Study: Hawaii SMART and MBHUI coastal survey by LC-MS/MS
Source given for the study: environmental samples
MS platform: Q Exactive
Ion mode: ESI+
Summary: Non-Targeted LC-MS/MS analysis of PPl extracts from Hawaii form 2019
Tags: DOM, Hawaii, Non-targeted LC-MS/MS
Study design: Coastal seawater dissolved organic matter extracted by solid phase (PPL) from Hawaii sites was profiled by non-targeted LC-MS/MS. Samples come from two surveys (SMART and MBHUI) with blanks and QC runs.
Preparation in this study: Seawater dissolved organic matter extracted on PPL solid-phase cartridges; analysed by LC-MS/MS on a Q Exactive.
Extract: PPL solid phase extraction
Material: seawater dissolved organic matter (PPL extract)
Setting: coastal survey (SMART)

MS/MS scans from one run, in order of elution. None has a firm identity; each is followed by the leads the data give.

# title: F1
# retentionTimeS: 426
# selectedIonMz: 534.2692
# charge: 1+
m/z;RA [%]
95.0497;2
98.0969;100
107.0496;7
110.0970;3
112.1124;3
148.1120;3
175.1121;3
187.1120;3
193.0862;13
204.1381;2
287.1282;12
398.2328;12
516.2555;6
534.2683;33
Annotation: Formula candidates: C28H40NO9+ (score 0.90, explains 89%). The first would be C28H39NO9 as [M+H]+. Assuming C28H40NO9+: fragments: 398.2328 C24H32NO4+, 287.1282 C17H19O4+, 193.0862 C11H13O3+, 107.0496 C7H7O+, 98.0969 C6H12N+.

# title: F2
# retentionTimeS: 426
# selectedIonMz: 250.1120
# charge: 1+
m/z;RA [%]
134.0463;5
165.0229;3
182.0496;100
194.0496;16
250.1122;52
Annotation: Tentatively N-(3-methylbut-2-enyl)-2-methylsulfanyl-7H-purin-6-amine, CSc1nc(NCC=C(C)C)c2[nH]cnc2n1 (C11H15N5S, [M+H]+).
Fragment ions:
  m/z 134.0463 C5H4N5+
  m/z 182.0496 C6H8N5S+ loss of C5H8
  m/z 194.0496 C7H8N5S+ loss of C4H8
  m/z 250.1122 precursor
Ranked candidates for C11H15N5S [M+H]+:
  N-(3-methylbut-2-enyl)-2-methylsulfanyl-7H-purin-6-amine, CSc1nc(NCC=C(C)C)c2[nH]cnc2n1, p=0.60
  something else, p=0.40

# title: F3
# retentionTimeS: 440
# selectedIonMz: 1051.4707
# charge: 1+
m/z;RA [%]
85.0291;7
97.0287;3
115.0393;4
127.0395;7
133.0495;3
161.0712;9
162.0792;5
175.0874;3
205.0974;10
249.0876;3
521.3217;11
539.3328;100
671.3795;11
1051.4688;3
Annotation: Fragments with one fitting formula: 127.0395 C6H7O3+, 85.0291 C4H5O2+.

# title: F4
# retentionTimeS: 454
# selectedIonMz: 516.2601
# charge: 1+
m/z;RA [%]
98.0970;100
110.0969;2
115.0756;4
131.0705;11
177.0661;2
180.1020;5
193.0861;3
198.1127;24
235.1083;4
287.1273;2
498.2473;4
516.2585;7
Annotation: Fragments with one fitting formula: 131.0705 C6H11O3+, 98.0970 C6H12N+.

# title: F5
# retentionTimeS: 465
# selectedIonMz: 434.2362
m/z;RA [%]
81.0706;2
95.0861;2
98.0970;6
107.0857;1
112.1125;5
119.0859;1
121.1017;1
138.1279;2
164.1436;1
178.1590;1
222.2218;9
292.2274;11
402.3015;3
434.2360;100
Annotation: Formula candidates: C24H36NO4S+ (score 0.83, explains 94%). The first would be C24H35NO4S as [M+H]+. Assuming C24H36NO4S+: peaks explained: 292.2274 C18H30NO2+, 222.2218 C15H28N+, 178.1590 C12H20N+, 164.1436 C11H18N+, 138.1279 C9H16N+, 121.1017 C9H13+, 119.0859 C9H11+, 112.1125 C7H14N+, 107.0857 C8H11+, 98.0970 C6H12N+, 95.0861 C7H11+, 81.0706 C6H9+.

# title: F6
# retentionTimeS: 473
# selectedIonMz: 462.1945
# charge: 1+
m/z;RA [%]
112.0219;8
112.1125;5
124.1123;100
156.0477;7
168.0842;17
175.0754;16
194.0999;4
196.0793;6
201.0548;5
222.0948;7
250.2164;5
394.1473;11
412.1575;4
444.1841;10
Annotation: Formula candidates: C24H32NO6S+ (score 0.88, explains 97%). Assuming C24H32NO6S+: fragment formulas: 444.1841 C24H30NO5S+, 412.1575 C23H26NO4S+, 394.1473 C23H24NO3S+, 250.2164 C16H28NO+, 222.0948 C12H16NOS+, 201.0548 C12H9O3+, 196.0793 C10H14NOS+, 175.0754 C11H11O2+, 168.0842 C9H14NS+, 156.0477 C7H10NOS+, 124.1123 C8H14N+, 112.1125 C7H14N+, 112.0219 C5H6NS+.

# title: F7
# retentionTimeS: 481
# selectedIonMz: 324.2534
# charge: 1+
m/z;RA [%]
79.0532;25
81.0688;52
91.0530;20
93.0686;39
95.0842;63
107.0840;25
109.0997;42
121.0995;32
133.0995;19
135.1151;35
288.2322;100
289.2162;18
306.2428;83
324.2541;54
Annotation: Losses from the precursor: H2O to 306.2428, H2O + NH3 to 289.2162, 2 H2O to 288.2322.

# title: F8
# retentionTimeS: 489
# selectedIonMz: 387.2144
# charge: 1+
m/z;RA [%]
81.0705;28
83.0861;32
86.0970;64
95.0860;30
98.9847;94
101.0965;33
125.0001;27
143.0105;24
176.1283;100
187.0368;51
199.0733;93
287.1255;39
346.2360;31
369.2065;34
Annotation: Fragments with one fitting formula: 101.0965 C6H13O+, 95.0860 C7H11+, 86.0970 C5H12N+, 83.0861 C6H11+, 81.0705 C6H9+. Possible markers: 86.0970 (leucine or isoleucine immonium).

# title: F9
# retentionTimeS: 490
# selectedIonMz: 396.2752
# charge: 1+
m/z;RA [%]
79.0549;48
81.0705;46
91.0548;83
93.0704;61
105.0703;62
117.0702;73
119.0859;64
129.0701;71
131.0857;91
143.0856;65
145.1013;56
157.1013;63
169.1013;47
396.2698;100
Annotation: Formula candidates: C22H38NO5+ (score 0.75, explains 100%). Assuming C22H38NO5+: assigned ions: 169.1013 C13H13+, 157.1013 C12H13+, 145.1013 C11H13+, 143.0856 C11H11+, 131.0857 C10H11+, 129.0701 C10H9+, 119.0859 C9H11+, 117.0702 C9H9+, 105.0703 C8H9+, 93.0704 C7H9+, 91.0548 C7H7+, 81.0705 C6H9+, 79.0549 C6H7+.

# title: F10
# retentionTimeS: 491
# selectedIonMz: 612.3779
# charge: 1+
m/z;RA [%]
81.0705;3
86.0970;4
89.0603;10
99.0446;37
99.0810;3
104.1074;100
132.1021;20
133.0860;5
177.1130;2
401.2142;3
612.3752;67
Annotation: Fragments with one fitting formula: 133.0860 C6H13O3+, 132.1021 C6H14NO2+, 104.1074 C5H14NO+, 99.0446 C5H7O2+, 89.0603 C4H9O2+. Possible markers: 104.1074 (choline).

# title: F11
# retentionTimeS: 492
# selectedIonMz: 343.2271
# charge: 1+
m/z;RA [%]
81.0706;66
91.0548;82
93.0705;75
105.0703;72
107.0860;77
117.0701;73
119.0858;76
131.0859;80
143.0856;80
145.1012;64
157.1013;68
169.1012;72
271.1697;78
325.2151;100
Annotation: Likely formula C22H30O3 ([M+H]+, ion C22H31O3+).
Fragment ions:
  m/z 81.0706 C6H9+
  m/z 91.0548 C7H7+
  m/z 93.0705 C7H9+
  m/z 105.0703 C8H9+
  m/z 107.0860 C8H11+
  m/z 117.0701 C9H9+
  m/z 119.0858 C9H11+
  m/z 131.0859 C10H11+
  m/z 143.0856 C11H11+
  m/z 145.1012 C11H13+
  m/z 157.1013 C12H13+
  m/z 169.1012 C13H13+
  m/z 271.1697 C18H23O2+ loss of C4H8O
Ranked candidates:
  Iloprost, CC#CCC(C)C(O)C=CC1C(O)CC2CC(=CCCCC(=O)O)CC21 as [M+H-H2O]+, p=0.11
  CC12CCC3C(CC(O)C45CC4CCC35C)C1CCC21C=CC(=O)O1 as [M+H]+, p=0.04
  CCC=CCC1OC1=CC=CCC=CCC=CCC=CCCC(=O)O as [M+H]+, p=0.03
  something else, p=0.82

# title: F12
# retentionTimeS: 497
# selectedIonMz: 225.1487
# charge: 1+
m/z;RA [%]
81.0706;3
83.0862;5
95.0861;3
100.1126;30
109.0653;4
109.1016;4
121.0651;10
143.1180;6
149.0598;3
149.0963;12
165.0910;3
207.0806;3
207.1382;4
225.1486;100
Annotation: Composition C13H21O3+; not identified further.
Fragment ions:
  m/z 81.0706 C6H9+
  m/z 83.0862 C6H11+
  m/z 95.0861 C7H11+
  m/z 109.0653 C7H9O+
  m/z 109.1016 C8H13+
  m/z 121.0651 C8H9O+
  m/z 149.0963 C10H13O+ loss of C3H8O2
  m/z 165.0910 C10H13O2+ loss of C3H8O
  m/z 207.1382 C13H19O2+ loss of H2O
  m/z 225.1486 precursor
Ranked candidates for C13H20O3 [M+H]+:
  Annuionone A, CC(=O)CCC1C2(C)COC1(C)CC(=O)C2, p=0.05
  Cadopherone A, CCC(C)C1=C2C(=O)OC(C)C(C)C2CO1, p=0.04
  CC12C=CC3(OO1)C(C)(C)CCCC3(C)O2, p=0.04
  something else, p=0.87

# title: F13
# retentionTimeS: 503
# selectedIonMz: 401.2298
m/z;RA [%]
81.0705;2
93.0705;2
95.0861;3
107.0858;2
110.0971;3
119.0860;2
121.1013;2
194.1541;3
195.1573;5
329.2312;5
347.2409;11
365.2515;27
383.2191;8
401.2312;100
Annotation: Likely formula C22H34O5 ([M+Na]+, ion C22H34NaO5+).

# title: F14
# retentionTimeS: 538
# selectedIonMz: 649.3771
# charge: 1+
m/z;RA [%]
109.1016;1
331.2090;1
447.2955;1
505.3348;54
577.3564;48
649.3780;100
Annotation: Tentative composition C30H58NaO13+.
Fragment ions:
  m/z 505.3348 C24H50NaO9+
  m/z 577.3564 C27H54NaO11+ loss of C3H4O2
  m/z 649.3780 precursor

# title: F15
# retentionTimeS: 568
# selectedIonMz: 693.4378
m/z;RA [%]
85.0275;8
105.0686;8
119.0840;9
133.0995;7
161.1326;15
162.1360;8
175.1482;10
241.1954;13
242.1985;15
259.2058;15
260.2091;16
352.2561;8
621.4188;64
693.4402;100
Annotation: Tentative composition C33H66NaO13+. This ion alone may not settle the call.
Fragment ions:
  m/z 161.1326 C12H17+
  m/z 175.1482 C13H19+
  m/z 241.1954 C18H25+
  m/z 259.2058 C18H27O+
  m/z 621.4188 C30H62NaO11+ loss of C3H4O2
  m/z 693.4402 precursor

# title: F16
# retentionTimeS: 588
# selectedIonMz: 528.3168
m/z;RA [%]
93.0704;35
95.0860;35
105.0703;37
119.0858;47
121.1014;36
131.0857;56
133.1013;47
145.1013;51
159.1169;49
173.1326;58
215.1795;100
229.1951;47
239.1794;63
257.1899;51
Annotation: Tentative composition C27H46NO9+.
Fragment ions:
  m/z 93.0704 C7H9+
  m/z 95.0860 C7H11+
  m/z 105.0703 C8H9+
  m/z 119.0858 C9H11+
  m/z 121.1014 C9H13+
  m/z 131.0857 C10H11+
  m/z 133.1013 C10H13+
  m/z 145.1013 C11H13+
  m/z 159.1169 C12H15+
  m/z 173.1326 C13H17+
  m/z 215.1795 C16H23+
  m/z 229.1951 C17H25+
  m/z 239.1794 C18H23+
  m/z 257.1899 C18H25O+

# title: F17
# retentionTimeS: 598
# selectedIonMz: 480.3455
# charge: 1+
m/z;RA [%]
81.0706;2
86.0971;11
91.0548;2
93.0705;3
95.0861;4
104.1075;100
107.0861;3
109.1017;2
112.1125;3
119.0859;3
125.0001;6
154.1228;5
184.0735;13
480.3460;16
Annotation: Probably LPC O-16:1, C24H50NO6P, as [M+H]+.
Fragment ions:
  m/z 86.0971 C5H12N+
  m/z 104.1075 C5H14NO+
  m/z 125.0001 C2H6O4P+
  m/z 154.1228 C9H16NO+
  m/z 184.0735 C5H15NO4P+
  m/z 480.3460 precursor

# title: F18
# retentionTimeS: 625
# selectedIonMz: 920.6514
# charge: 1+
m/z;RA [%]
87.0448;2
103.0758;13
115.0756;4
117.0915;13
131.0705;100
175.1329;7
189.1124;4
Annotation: Tentative composition C45H94NO17+.
Fragment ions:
  m/z 103.0758 C5H11O2+
  m/z 117.0915 C6H13O2+
  m/z 131.0705 C6H11O3+
  m/z 175.1329 C9H19O3+
  m/z 189.1124 C9H17O4+
Ranked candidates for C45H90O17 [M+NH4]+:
  CC(O)COC(C)COC(C)COC(C)COC(C)COC(C)COC(C)COC(C)COC(C)COC(C)COC(C)COC(C)COC(C)COC(C)COC(C)C(=O)O (in silico), p=0.12
  CC(O)COC(C)COC(C)COC(C)COC(C)COC(C)COC(C)COC(C)COC(C)COC(C)COC(C)COC(C)COC(C)COC(C)COCCC(=O)O, p=0.05
  something else, p=0.83

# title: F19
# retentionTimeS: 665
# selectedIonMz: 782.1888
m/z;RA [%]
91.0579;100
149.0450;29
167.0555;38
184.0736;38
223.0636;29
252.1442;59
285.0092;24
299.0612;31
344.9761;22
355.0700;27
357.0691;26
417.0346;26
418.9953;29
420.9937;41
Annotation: Fragments with one fitting formula: 149.0450 C5H9O5+.

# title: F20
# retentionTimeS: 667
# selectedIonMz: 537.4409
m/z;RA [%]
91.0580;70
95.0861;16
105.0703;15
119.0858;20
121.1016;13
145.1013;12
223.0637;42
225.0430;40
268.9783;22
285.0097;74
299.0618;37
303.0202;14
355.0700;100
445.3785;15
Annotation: Fragments with one fitting formula: 145.1013 C11H13+, 121.1016 C9H13+, 119.0858 C9H11+, 105.0703 C8H9+, 95.0861 C7H11+.

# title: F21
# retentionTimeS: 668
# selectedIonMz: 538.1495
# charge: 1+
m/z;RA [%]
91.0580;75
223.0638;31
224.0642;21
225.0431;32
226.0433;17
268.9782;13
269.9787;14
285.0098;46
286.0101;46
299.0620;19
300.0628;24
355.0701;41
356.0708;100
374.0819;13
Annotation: Unassigned.

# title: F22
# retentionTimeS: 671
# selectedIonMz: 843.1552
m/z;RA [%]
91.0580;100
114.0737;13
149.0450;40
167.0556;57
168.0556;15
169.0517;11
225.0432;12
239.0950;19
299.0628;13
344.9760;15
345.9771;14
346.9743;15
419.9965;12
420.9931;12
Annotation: Fragments with one fitting formula: 169.0517 C9H5N4+, 168.0556 C10H6N3+, 149.0450 C5H9O5+.

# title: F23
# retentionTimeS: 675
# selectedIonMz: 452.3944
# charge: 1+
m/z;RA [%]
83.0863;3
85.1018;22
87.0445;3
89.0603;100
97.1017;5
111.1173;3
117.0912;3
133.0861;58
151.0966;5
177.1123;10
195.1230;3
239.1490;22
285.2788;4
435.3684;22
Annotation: [M+NH4]+ of C24H50O6; probably CCCCCCCCCCCCCCOCCOCCOCCOCCOCCO or a near isomer.
Fragment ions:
  m/z 85.1018 C6H13+
  m/z 97.1017 C7H13+
  m/z 151.0966 C6H15O4+
  m/z 239.1490 C10H23O6+
  m/z 435.3684 C24H51O6+ loss of NH3
Ranked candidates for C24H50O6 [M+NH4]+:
  CCCCCCCCCCCCCCOCCOCCOCCOCCOCCO, p=0.73
  something else, p=0.27

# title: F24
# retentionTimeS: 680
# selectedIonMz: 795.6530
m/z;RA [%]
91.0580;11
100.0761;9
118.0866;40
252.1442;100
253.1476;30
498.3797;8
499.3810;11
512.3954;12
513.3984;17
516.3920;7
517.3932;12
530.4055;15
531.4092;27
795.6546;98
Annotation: Fragments with one fitting formula: 118.0866 C5H12NO2+, 100.0761 C5H10NO+.

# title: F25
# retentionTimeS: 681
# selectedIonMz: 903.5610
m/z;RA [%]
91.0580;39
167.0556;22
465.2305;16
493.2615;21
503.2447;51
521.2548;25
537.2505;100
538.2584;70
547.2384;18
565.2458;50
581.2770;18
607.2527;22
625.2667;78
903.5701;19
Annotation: [M+H]+ of C55H74N4O7; a weak lead is C=Cc1c(C)c2cc3nc(c4c5nc(cc6[nH]c(cc1[nH]2)c(C)c6CC)C(C)=C5C(=O)OC4(O)C(=O)OC)C(CCC(=O)OCC=C(C)CCCC(C)CCCC(C)CCCC(C)C)C3C or something close to it.
Fragment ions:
  m/z 167.0556 C5H11O6+
  m/z 465.2305 C29H29N4O2+
  m/z 493.2615 C31H33N4O2+
  m/z 537.2505 C32H33N4O4+
  m/z 565.2458 C33H33N4O5+
  m/z 581.2770 C34H37N4O5+
  m/z 625.2667 C35H37N4O7+
  m/z 903.5701 precursor
Ranked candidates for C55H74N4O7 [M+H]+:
  C=Cc1c(C)c2cc3nc(c4c5nc(cc6[nH]c(cc1[nH]2)c(C)c6CC)C(C)=C5C(=O)OC4(O)C(=O)OC)C(CCC(=O)OCC=C(C)CCCC(C)CCCC(C)CCCC(C)C)C3C, p=0.59
  something else, p=0.41

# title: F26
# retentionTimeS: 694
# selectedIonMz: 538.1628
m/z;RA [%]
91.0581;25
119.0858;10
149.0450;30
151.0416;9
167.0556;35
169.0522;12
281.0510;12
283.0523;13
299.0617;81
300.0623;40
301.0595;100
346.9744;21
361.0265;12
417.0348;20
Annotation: Fragments with one fitting formula: 149.0450 C5H9O5+, 119.0858 C9H11+.

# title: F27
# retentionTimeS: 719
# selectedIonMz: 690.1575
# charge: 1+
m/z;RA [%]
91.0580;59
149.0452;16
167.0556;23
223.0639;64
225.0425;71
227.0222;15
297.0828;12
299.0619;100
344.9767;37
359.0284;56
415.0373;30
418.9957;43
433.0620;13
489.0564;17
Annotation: Reads as siloxane background ion.

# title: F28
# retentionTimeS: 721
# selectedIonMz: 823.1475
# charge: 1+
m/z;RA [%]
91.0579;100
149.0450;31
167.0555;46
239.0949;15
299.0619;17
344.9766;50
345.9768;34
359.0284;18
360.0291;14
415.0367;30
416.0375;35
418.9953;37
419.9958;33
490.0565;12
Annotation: Fragments with one fitting formula: 149.0450 C5H9O5+.

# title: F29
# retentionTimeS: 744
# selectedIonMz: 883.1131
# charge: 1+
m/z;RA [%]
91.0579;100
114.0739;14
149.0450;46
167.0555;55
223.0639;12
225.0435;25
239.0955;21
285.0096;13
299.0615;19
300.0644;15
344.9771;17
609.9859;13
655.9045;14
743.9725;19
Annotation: Reads as siloxane background ion.
